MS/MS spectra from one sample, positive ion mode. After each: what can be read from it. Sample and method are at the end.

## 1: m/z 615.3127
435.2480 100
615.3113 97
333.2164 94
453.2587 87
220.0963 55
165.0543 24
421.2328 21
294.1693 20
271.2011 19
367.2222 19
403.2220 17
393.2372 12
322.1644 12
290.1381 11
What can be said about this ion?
Neutral losses: C6H10O5 to 453.2587, C6H12O6 to 435.2480. Formula candidates: C29H47N2O12+ (97% of fragment height). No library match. It comes off at 5.3 min.

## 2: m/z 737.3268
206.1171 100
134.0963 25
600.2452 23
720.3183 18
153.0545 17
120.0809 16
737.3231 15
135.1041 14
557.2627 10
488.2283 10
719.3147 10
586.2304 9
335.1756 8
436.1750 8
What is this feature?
Neutral losses: C6H12O6 to 557.2627. By mass alone: 134.0963 C9H12N+, 120.0809 C8H10N+. Commonly read as 120.0809 (phenylalanine immonium), though other structures fit. Formula candidates: C39H49N2O12+ (94% of fragment height); C37H50N2NaO12+ (94% of fragment height). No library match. It comes off at 5.2 min.

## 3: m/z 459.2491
459.2487 100 (C25H35N2O6+ precursor)
357.1803 19 (C20H25N2O4+ loss of C5H10O2)
385.1744 12 (C21H25N2O5+ loss of C4H10O)
441.2381 5 (C25H33N2O5+ loss of H2O)
339.1704 4 (C20H23N2O3+ loss of C5H12O3)
297.1333 4 (C15H21O6+ loss of C10H14N2)
166.0857 3 (C9H12NO2+)
267.1490 3 (C17H19N2O+ loss of C8H16O5)
191.0693 3
220.1111 2
367.1656 2
144.0809 2 (C10H10N+)
209.0800 2 (C11H13O4+)
139.0396 2 (C7H7O3+)
What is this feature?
Tentative composition C25H35N2O6+. (p = 0.51). It comes off at 5.3 min.

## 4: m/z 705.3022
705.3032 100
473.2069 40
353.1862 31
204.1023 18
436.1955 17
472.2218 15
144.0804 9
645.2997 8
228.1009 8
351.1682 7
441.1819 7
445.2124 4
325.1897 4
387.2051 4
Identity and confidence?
By mass alone: 144.0804 C10H10N+. Formula candidates: C39H49N2O6S2+ (85% of fragment height). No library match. It comes off at 5.3 min.

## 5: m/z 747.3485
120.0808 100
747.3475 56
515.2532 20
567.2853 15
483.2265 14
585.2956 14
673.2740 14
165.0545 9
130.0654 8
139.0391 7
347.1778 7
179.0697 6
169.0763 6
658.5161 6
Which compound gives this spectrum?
Neutral losses: C6H10O5 to 585.2956, C6H12O6 to 567.2853. By mass alone: 139.0391 C7H7O3+, 130.0654 C9H8N+, 120.0808 C8H10N+. Commonly read as 120.0808 (phenylalanine immonium), though other structures fit. Formula: undetermined. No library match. It comes off at 5.3 min.

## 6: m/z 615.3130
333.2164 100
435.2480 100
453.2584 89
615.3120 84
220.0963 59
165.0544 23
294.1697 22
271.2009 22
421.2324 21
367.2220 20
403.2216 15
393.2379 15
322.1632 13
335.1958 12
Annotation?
Neutral losses: C6H10O5 to 453.2584, C6H12O6 to 435.2480. Formula candidates: C29H47N2O12+ (97% of fragment height). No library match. It comes off at 5.3 min.

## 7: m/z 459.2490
459.2481 100 (C25H35N2O6+ precursor)
357.1802 21 (C20H25N2O4+ loss of C5H10O2)
385.1750 11 (C21H25N2O5+ loss of C4H10O)
339.1700 6 (C20H23N2O3+ loss of C5H12O3)
221.1199 3 (C16H15N+•)
310.1440 3 (C19H20NO3+ loss of C6H15NO3)
441.2382 3 (C25H33N2O5+ loss of H2O)
367.1635 3
220.1120 3 (C16H14N+)
166.0858 2 (C9H12NO2+)
144.0806 2 (C10H10N+)
267.1486 2 (C17H19N2O+ loss of C8H16O5)
338.1380 1
158.0966 1 (C11H12N+)
Best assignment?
Tentative composition C25H35N2O6+. (p = 0.51). It comes off at 5.3 min.

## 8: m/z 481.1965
172.0601 100 (C7H10NO4+)
481.1959 90 (C26H29N2O7+ precursor)
142.0497 28 (C6H8NO3+)
187.0861 24 (C11H11N2O+)
287.1022 17 (C15H15N2O4+ loss of C11H14O3)
93.0702 15 (C7H9+)
317.1127 15 (C16H17N2O5+ loss of C10H12O2)
165.0907 13 (C10H13O2+)
160.0755 12 (C10H10NO+)
316.1044 11 (C16H16N2O5+•)
171.0523 11 (C7H9NO4+•)
451.1846 10 (C25H27N2O6+ loss of CH2O)
269.0915 10 (C15H13N2O3+)
175.0865 10 (C10H11N2O+)
What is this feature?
Ion C26H29N2O7+, likely [M+H]+ of C26H28N2O7; structure open. (p = 0.79). It comes off at 5.4 min.

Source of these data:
Sample origin: Catharanthus roseus
Mass spectrometer: Orbitrap Fusion
Study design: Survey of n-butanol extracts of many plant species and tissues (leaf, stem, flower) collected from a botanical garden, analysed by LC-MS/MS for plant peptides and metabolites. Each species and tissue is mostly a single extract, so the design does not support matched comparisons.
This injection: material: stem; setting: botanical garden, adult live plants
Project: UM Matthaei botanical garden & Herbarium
